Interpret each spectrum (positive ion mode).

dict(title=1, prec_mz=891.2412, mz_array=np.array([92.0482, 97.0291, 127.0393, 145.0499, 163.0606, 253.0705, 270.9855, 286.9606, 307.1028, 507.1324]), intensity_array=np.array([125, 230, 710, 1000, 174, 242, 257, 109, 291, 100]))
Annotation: Small ions: 127.0393 C6H7O3+, 97.0291 C5H5O2+. tR 3.2 min.

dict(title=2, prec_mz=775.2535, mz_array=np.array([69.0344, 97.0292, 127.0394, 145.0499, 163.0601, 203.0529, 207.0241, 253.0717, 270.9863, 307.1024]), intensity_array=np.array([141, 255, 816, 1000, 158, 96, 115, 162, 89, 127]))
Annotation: Small ions: 127.0394 C6H7O3+, 97.0292 C5H5O2+, 69.0344 C4H5O+. tR 3.1 min.

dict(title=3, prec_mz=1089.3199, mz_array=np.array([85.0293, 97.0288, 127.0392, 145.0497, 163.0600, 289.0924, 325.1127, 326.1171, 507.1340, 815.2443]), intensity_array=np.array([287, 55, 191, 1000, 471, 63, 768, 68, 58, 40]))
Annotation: Small ions: 127.0392 C6H7O3+, 97.0288 C5H5O2+, 85.0293 C4H5O2+. tR 3.1 min.

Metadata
Source: Nostoc punctiforme
MS platform: Q Exactive
Preparation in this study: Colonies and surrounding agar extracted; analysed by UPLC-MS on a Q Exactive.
This injection: genotype: wild type; strain: ATCC 29133 (PCC 73102)
Study: Nostoc punctiforme ATCC 29133
MassIVE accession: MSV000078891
